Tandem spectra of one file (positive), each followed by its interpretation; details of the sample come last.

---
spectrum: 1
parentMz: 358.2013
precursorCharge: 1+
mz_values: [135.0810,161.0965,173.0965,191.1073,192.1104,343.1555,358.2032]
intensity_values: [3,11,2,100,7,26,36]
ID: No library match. Formula: undetermined. RT = 40.6 min

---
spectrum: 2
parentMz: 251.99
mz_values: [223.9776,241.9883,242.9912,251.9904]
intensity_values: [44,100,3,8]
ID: Likely inorganic or metal-containing ion. RT = 41.2 min

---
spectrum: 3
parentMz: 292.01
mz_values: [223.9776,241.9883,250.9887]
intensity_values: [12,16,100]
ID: Likely inorganic or metal-containing ion. RT = 41.2 min

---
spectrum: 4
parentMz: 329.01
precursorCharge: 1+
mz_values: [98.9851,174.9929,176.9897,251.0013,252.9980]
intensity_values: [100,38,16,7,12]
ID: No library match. Formula: undetermined. RT = 41.4 min

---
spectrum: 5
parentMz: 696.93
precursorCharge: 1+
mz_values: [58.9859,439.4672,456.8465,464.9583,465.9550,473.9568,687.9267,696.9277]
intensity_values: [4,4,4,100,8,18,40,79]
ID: Likely inorganic or metal-containing ion. RT = 40.6 min

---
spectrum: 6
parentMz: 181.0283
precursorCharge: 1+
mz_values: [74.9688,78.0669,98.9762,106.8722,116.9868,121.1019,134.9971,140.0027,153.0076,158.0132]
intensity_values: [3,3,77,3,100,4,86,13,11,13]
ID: Likely calcium adduct ion: CaC6H9N2O2+. RT = 41.1 min

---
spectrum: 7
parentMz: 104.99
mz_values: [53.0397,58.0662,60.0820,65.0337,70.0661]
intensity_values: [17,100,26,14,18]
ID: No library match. Formula: undetermined. RT = 40.7 min

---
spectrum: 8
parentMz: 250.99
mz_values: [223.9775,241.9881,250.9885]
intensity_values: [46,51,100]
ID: Likely inorganic or metal-containing ion. RT = 40.6 min

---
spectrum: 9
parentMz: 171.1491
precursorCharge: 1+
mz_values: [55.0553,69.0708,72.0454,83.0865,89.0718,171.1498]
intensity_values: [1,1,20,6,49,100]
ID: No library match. Formula: undetermined. Small ions: 89.0718 C3H9N2O+, 83.0865 C6H11+, 72.0454 C3H6NO+. RT = 40.7 min

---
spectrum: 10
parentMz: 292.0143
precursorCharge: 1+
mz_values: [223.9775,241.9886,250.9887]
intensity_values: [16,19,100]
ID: Likely inorganic or metal-containing ion. RT = 40.9 min

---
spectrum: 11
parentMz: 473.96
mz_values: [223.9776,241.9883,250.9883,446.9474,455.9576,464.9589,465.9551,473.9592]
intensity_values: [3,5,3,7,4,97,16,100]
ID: Likely inorganic or metal-containing ion. RT = 41.3 min

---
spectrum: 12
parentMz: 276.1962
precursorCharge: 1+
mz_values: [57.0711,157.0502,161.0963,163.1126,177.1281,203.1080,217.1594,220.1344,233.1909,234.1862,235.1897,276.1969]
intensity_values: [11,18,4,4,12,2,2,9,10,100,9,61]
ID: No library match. Formula: undetermined. RT = 40.5 min

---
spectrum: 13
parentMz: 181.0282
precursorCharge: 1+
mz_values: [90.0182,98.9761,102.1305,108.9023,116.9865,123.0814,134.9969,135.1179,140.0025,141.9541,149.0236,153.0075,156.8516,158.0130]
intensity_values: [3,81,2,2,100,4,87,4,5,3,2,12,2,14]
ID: Likely calcium adduct ion: CaC6H9N2O2+. RT = 40.7 min

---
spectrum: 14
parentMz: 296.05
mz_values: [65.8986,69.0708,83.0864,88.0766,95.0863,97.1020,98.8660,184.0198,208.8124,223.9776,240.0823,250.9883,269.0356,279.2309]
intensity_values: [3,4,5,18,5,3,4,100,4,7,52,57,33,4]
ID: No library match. Formula: undetermined. Small ions: 95.0863 C7H11+, 88.0766 C4H10NO+, 83.0864 C6H11+. RT = 40.7 min

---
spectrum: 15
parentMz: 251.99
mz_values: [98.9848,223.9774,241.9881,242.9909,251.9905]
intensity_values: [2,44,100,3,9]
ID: Likely inorganic or metal-containing ion. RT = 40.6 min

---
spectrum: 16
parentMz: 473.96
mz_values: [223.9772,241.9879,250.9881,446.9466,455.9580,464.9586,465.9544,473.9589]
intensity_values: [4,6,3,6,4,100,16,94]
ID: Likely inorganic or metal-containing ion. RT = 40.6 min

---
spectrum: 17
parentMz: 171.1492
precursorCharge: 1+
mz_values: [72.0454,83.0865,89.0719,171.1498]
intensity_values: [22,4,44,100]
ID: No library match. Formula: undetermined. Small ions: 89.0719 C3H9N2O+, 83.0865 C6H11+, 72.0454 C3H6NO+. RT = 41.0 min

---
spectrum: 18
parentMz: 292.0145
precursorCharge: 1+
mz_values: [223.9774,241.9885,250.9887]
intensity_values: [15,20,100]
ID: Likely inorganic or metal-containing ion. RT = 41.4 min

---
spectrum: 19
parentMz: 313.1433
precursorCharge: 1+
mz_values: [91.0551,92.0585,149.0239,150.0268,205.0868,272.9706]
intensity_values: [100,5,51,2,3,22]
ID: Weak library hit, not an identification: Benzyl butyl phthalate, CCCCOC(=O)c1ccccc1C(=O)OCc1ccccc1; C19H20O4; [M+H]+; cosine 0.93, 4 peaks. Formula: undetermined. Small ions: 91.0551 C7H7+. RT = 40.7 min

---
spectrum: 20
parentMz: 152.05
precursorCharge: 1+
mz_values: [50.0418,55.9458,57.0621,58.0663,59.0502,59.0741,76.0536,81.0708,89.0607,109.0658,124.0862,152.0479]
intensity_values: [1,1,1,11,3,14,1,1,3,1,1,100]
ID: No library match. Formula: undetermined. Small ions: 89.0607 C4H9O2+, 59.0502 C3H7O+. RT = 41.0 min

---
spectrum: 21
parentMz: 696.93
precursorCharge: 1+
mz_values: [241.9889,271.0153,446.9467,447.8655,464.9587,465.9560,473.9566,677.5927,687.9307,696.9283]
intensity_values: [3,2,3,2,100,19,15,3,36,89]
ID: Likely inorganic or metal-containing ion. RT = 41.5 min

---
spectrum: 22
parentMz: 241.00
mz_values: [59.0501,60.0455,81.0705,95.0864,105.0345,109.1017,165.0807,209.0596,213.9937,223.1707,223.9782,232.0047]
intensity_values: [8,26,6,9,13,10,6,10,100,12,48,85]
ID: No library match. Formula: undetermined. RT = 40.6 min

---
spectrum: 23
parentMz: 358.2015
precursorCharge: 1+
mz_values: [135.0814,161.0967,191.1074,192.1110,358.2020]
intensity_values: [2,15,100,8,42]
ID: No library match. Formula: undetermined. RT = 41.0 min

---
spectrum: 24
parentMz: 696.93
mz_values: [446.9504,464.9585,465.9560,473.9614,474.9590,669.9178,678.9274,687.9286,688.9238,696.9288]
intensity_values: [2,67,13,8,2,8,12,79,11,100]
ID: Likely inorganic or metal-containing ion. RT = 41.0 min

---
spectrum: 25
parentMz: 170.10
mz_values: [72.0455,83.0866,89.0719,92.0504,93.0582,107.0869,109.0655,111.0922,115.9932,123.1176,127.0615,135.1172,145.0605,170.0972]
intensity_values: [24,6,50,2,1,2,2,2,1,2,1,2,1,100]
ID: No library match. Formula: undetermined. Small ions: 83.0866 C6H11+. RT = 40.9 min

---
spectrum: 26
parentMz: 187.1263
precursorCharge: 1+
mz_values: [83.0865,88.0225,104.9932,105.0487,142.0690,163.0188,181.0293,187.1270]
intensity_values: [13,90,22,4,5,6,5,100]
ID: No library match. Formula: undetermined. Small ions: 83.0865 C6H11+. RT = 40.8 min

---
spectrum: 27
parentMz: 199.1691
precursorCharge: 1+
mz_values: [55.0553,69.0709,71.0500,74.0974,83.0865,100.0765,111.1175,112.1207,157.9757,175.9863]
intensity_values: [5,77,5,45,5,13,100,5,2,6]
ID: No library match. Formula: undetermined. Small ions: 111.1175 C8H15+, 71.0500 C4H7O+, 69.0709 C5H9+, 55.0553 C4H7+. RT = 40.6 min

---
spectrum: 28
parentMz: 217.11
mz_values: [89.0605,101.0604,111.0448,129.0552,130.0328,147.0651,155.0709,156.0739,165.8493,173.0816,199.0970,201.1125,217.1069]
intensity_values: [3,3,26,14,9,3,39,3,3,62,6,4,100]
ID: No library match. Formula: undetermined. RT = 40.7 min

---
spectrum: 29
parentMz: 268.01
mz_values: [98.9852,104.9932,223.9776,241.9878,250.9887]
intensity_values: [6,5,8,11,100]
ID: Likely inorganic or metal-containing ion. RT = 41.0 min

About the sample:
Organism or sample type: Avena barbata
MS platform: Q Exactive
Preparation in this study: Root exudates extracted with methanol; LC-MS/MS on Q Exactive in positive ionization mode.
Run details: extract: methanol; time: 6 weeks; setting: hydroponic culture; material: root exudate; method: positive mode, MS/MS, Q Exactive
Dataset: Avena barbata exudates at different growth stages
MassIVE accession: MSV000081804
